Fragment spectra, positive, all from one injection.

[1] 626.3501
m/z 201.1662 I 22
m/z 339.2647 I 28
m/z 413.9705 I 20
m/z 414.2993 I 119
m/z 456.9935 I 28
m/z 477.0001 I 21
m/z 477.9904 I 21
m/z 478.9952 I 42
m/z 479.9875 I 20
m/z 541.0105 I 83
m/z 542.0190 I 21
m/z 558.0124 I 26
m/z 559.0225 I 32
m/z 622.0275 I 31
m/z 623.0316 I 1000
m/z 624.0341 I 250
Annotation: Ion formula C32H52NO11+; adduct and structure open. A better scan would help confirm this. Much of the strong signal is not assigned to this ion. Observed at 322 s.

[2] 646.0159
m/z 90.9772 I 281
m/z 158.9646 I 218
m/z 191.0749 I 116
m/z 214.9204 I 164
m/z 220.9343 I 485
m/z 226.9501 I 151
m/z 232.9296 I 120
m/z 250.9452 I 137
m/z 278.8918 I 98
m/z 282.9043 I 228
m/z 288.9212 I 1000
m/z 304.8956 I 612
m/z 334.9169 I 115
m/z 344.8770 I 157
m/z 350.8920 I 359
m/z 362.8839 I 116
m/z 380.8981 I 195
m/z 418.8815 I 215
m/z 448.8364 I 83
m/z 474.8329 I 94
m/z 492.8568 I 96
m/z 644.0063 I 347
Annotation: Reads as inorganic or metal-containing ion. Observed at 13 s.

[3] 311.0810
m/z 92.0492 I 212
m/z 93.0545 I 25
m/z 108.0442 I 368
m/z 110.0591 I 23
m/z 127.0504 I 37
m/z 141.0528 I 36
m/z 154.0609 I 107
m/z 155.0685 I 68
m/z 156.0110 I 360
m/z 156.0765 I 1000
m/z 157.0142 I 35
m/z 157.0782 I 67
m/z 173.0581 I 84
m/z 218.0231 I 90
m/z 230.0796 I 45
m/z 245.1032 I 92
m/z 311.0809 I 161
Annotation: Likely Sulfadimethoxine, COc1cc(NS(=O)(=O)c2ccc(N)cc2)nc(OC)n1 (C12H14N4O4S, [M+H]+). Class: Benzene and substituted derivatives. Observed at 266 s.
Peak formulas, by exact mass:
m/z 92.0492 C6H6N+ (piece *c1ccc(N)cc1)
m/z 108.0442 C6H6NO+
m/z 154.0609 C6H8N3O2+ (piece *Nc1cc(OC)nc(OC)n1)
m/z 156.0110 C6H6NO2S+ (piece *S(=O)(=O)c1ccc(N)cc1)
m/z 156.0765 C6H10N3O2+ (piece *Nc1cc(OC)nc(OC)n1)
m/z 218.0231 C6H8N3O4S+ (piece *S(=O)(=O)Nc1cc(OC)nc(OC)n1)
m/z 245.1032 C12H13N4O2+ (loss of H2O2S)
m/z 311.0809 C12H15N4O4S+ precursor
Ranked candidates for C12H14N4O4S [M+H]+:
Sulfadimethoxine, COc1cc(NS(=O)(=O)c2ccc(N)cc2)nc(OC)n1 79%
sulphamoprine, COc1cc(OC)nc(NS(=O)(=O)c2ccc(N)cc2)n1 9%
Sulfadoxine, COc1ncnc(NS(=O)(=O)c2ccc(N)cc2)c1OC 5%
something else 7%

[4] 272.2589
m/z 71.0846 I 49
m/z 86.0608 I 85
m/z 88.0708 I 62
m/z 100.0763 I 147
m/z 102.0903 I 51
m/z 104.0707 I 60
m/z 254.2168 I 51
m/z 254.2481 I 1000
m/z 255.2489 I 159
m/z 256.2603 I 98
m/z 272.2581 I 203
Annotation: C16H34NO2+; most likely C16H33NO2 as [M+H]+. No structure assigned. A better scan would help confirm this. Observed at 355 s.
Peak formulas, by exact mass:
m/z 71.0846 C5H11+
m/z 86.0608 C4H8NO+
m/z 100.0763 C5H10NO+
m/z 102.0903 C5H12NO+
m/z 104.0707 C4H10NO2+
m/z 254.2481 C16H32NO+ (loss of H2O)
m/z 272.2581 C16H34NO2+ precursor
Ranked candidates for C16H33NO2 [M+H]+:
2-(Dodecyldimethylammonio)acetate, CCCCCCCCCCCC[N+](C)(C)CC(=O)[O-] 36%
4-dodecyl-4-oxidomorpholin-4-ium, CCCCCCCCCCCC[N+]1([O-])CCOCC1 5%
something else 59%

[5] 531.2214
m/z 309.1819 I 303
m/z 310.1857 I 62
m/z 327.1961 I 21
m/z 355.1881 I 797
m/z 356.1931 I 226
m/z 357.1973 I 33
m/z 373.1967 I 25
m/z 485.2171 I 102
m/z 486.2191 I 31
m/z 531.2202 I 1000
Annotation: C26H36NaO10+; most likely C26H36O10 as [M+Na]+. No structure assigned. Observed at 358 s.
Peak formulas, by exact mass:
m/z 309.1819 C19H26NaO2+
m/z 355.1881 C20H28NaO4+
m/z 531.2202 C26H36NaO10+ precursor

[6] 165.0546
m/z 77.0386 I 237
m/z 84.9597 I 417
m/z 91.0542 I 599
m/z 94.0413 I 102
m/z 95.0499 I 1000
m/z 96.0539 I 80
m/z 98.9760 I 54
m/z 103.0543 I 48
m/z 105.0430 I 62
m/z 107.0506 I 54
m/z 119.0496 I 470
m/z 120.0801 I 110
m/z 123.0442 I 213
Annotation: Precursor loses C2H2O to 123.0442, CH2O2 to 119.0496, C2H2O3 to 91.0542. Small ions: 123.0442 C7H7O2+, 91.0542 C7H7+, 77.0386 C6H5+. Observed at 21 s.

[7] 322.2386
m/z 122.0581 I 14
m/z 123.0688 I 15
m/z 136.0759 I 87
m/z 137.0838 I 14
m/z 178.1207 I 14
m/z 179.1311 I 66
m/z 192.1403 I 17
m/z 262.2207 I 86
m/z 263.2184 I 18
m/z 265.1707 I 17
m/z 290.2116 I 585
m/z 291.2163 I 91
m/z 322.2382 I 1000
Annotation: C19H32NO3+; most likely C19H31NO3 as [M+H]+. No structure assigned. A better scan would help confirm this. Observed at 319 s.
Peak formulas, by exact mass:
m/z 136.0759 C8H10NO+
m/z 179.1311 C11H17NO+•
m/z 290.2116 C18H28NO2+ (loss of CH4O)
m/z 322.2382 C19H32NO3+ precursor
Ranked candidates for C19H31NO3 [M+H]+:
Penicolinate D, COC(=O)c1ccc(CCCCCCCCCCC(C)O)cn1 9%
CCCCCCCCC1CCC(O)c2[nH]c(C)c(OC)c(=O)c21 3%
something else 88%

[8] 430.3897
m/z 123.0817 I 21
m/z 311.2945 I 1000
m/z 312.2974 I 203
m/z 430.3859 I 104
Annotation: Tentatively bis(2-hydroxyethyl)-methyl-(2-octadecanoyloxyethyl)azanium, CCCCCCCCCCCCCCCCCC(=O)OCC[N+](C)(CCO)CCO or a related isomer (C25H52NO4, [M]+). Observed at 484 s.
Peak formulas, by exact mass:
m/z 311.2945 C20H39O2+
m/z 430.3859 C25H52NO4+ precursor
Ranked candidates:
bis(2-hydroxyethyl)-methyl-(2-octadecanoyloxyethyl)azanium, CCCCCCCCCCCCCCCCCC(=O)OCC[N+](C)(CCO)CCO as [M]+ 62%
2-(2-prop-2-enoxyethoxy)ethyl octadecanoate, C=CCOCCOCCOC(=O)CCCCCCCCCCCCCCCCC as [M+NH4]+ 4%
2-[2-[2-(methylamino)ethoxy]ethoxy]ethyl octadecanoate, CCCCCCCCCCCCCCCCCC(=O)OCCOCCOCCNC as [M+H]+ 3%
something else 31%

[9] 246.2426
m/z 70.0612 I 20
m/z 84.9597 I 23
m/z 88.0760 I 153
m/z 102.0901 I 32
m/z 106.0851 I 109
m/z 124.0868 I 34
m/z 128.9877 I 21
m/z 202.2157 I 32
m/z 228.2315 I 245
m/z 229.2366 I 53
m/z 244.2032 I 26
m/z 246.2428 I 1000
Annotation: Ion formula C14H32NO2+; adduct and structure open. A better scan would help confirm this. Observed at 304 s.
Peak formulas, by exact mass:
m/z 88.0760 C4H10NO+
m/z 202.2157 C12H28NO+ (loss of C2H4O)
m/z 228.2315 C14H30NO+ (loss of H2O)
m/z 246.2428 C14H32NO2+ precursor
Ranked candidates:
2-[decyl(2-hydroxyethyl)amino]ethanol, CCCCCCCCCCN(CCO)CCO as [M+H]+ 39%
Myristic acid, CCCCCCCCCCCCCC(=O)O as [M+NH4]+ 11%
something else 50%

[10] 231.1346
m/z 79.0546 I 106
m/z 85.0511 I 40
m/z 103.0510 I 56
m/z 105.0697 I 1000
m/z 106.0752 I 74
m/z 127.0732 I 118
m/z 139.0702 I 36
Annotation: C11H15N6+; most likely C11H14N6 as [M+H]+. No structure assigned. Class: Benzene and substituted derivatives. Observed at 217 s.
Peak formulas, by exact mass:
m/z 79.0546 C6H7+
Ranked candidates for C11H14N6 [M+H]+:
2-N-[(2-methylphenyl)methyl]-1,3,5-triazine-2,4,6-triamine, Cc1ccccc1CNc1nc(N)nc(N)n1 50%
2-N-[(4-methylphenyl)methyl]-1,3,5-triazine-2,4,6-triamine, Cc1ccc(CNc2nc(N)nc(N)n2)cc1 4%
something else 46%

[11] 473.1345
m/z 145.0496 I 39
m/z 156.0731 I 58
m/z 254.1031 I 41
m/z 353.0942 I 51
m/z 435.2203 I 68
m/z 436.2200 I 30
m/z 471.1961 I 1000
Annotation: Ion formula C18H25N4O9S+; adduct and structure open. A better scan would help confirm this. Much of the strong signal is not assigned to this ion. Observed at 226 s.

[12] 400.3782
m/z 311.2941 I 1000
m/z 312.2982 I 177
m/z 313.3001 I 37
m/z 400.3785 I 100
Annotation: Tentatively 2-hydroxyethyl-dimethyl-(2-octadecanoyloxyethyl)azanium, CCCCCCCCCCCCCCCCCC(=O)OCC[N+](C)(C)CCO or a related isomer (C24H50NO3, [M]+). Observed at 497 s.
Peak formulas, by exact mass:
m/z 311.2941 C20H39O2+ (loss of C4H11NO)
m/z 400.3785 C24H50NO3+ precursor
Ranked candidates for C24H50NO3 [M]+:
2-hydroxyethyl-dimethyl-(2-octadecanoyloxyethyl)azanium, CCCCCCCCCCCCCCCCCC(=O)OCC[N+](C)(C)CCO 59%
something else 41%

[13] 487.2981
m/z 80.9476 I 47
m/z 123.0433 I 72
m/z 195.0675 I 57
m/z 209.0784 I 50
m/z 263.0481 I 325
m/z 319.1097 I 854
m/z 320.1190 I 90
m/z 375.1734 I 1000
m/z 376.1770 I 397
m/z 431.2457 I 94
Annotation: Best ion formula, uncertain: C29H44O4P+. A better scan would help confirm this. Observed at 495 s.

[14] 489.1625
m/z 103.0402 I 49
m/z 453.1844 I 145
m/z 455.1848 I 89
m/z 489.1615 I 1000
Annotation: Best ion formula, uncertain: C24H31ClNaO7+. A better scan would help confirm this. Observed at 267 s.

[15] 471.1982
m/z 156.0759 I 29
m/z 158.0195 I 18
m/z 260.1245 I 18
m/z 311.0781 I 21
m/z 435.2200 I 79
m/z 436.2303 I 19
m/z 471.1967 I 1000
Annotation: Precursor loses HCl to 435.2200. Small ions: 156.0759 C6H10N3O2+. Observed at 227 s.

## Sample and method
Sample origin: Homo sapiens
MS platform: maXis
Preparation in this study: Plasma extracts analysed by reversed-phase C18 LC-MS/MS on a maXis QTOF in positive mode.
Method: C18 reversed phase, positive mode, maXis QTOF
Material: blood plasma
Project: ONR - Human-Plasma - QTOF
Keywords: human, plasma
MassIVE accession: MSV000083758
